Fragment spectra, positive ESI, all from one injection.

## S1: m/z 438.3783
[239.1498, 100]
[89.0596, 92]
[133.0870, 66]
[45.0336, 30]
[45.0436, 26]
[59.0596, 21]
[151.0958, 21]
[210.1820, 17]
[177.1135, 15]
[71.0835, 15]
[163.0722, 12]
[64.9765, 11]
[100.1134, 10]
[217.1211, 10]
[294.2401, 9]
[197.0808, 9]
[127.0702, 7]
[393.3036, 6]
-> [M+NH4]+ of C23H48O6; a weak lead is 2-[2-[2-[2-(2-tridecoxyethoxy)ethoxy]ethoxy]ethoxy]ethanol, CCCCCCCCCCCCCOCCOCCOCCOCCOCCO or something close to it. Class: Organooxygen compounds. RT = 49 s.
Peak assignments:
  45.0336 C2H5O+
  151.0958 C6H15O4+
  239.1498 C10H23O6+
Candidates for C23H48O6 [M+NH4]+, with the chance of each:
  2-[2-[2-[2-(2-tridecoxyethoxy)ethoxy]ethoxy]ethoxy]ethanol, CCCCCCCCCCCCCOCCOCCOCCOCCOCCO 0.18
  CCCCCCCCCCCC(C)OCCOCCOCCOCCOCCO (in silico) 0.05
  none of these 0.77

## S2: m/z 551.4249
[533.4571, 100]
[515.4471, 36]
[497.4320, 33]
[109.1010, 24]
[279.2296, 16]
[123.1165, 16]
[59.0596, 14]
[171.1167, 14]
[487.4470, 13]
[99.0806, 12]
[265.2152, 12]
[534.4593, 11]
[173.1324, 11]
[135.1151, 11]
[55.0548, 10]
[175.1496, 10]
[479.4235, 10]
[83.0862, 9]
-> Losses from the precursor: HCl to 515.4471. Fragments with one fitting formula: 173.1324 C13H17+, 171.1167 C13H15+, 123.1165 C9H15+, 109.1010 C8H13+, 83.0862 C6H11+, 59.0596 C2H7N2+, 55.0548 C4H7+. RT = 58 s

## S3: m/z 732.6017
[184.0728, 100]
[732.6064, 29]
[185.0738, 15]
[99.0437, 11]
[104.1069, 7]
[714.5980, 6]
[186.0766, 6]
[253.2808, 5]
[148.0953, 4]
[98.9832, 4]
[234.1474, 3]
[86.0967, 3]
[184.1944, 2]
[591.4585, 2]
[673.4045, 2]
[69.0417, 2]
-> Tentative composition C40H83N3O6P+. A better scan would help confirm this. RT = 70 s.
Peak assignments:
  99.0437 C5H7O2+
  104.1069 C5H14NO+
  732.6064 C40H83N3O6P+ precursor
Candidates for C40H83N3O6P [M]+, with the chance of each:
  CCCCCCCCCCCCCCCC(=O)NCC(COP(=O)(O)OCC[N+](C)(C)C)NC(=O)CCCCCCCCCCCCCCC 0.20
  none of these 0.80

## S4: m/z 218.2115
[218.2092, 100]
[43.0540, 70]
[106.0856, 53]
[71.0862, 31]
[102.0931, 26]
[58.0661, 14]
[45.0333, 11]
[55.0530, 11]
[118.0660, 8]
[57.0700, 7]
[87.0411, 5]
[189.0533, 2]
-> Candidate ion formulas, none certain: C12H28NO2+ (79% of fragment height). Under C12H28NO2+: fragment formulas: 106.0856 C4H12NO2+, 71.0862 C5H11+, 58.0661 C3H8N+, 57.0700 C4H9+, 55.0530 C4H7+, 45.0333 C2H5O+, 43.0540 C3H7+. RT = 87 s

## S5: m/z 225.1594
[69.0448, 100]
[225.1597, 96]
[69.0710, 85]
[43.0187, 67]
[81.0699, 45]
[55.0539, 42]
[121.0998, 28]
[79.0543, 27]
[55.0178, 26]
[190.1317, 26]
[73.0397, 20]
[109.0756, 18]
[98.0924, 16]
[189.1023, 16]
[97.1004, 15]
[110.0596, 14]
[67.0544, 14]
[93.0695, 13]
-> Likely formula C12H20N2O2 ([M+H]+, ion C12H21N2O2+). RT = 97 s.
Peak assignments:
  43.0187 C2H3O+
  55.0178 C3H3O+
  55.0539 C4H7+
  67.0544 C5H7+
  69.0448 C3H5N2+
  73.0397 C2H5N2O+
  79.0543 C6H7+
  81.0699 C6H9+
  93.0695 C7H9+
  97.1004 C7H13+
  109.0756 C6H9N2+
  110.0596 C6H8NO+
  121.0998 C9H13+
  225.1597 C12H21N2O2+ precursor

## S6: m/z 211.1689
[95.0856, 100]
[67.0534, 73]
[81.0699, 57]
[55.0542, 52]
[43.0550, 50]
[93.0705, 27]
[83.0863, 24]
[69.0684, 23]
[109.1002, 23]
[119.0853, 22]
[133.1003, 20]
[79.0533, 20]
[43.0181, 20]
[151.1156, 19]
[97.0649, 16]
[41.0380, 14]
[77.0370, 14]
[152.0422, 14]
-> A weak lead: FA 13:1;O, C13H24O3, [M+H-H2O]+. RT = 100 s.
Peak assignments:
  41.0380 C3H5+
  43.0181 C2H3O+
  43.0550 C3H7+
  55.0542 C4H7+
  67.0534 C5H7+
  79.0533 C6H7+
  81.0699 C6H9+
  83.0863 C6H11+
  93.0705 C7H9+
  95.0856 C7H11+
  97.0649 C6H9O+
  109.1002 C8H13+
  133.1003 C10H13+ (C3H10O2 lost)

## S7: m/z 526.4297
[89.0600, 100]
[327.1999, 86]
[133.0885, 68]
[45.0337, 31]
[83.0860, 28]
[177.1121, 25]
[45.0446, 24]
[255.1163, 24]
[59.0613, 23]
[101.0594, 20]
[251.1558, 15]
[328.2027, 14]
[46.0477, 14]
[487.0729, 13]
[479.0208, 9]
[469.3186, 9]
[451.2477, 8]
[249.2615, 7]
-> Fragments with one fitting formula: 89.0600 C4H9O2+, 83.0860 C6H11+, 59.0613 C2H7N2+, 45.0337 C2H5O+. Commonly read as 89.0600 (polyethylene glycol unit), though other structures fit. RT = 108 s

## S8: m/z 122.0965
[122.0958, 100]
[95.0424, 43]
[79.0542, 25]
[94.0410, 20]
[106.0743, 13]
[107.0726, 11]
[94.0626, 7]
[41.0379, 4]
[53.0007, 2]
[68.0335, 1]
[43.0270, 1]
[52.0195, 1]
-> Likely formula C8H11N ([M+H]+, ion C8H12N+). RT = 110 s

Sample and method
Sample origin: Homo sapiens
MS platform: 6545 Q-TOF LC/MS
Study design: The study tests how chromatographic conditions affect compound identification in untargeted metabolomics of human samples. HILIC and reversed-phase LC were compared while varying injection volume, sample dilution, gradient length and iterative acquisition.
Dose: 2 uL injection
Study: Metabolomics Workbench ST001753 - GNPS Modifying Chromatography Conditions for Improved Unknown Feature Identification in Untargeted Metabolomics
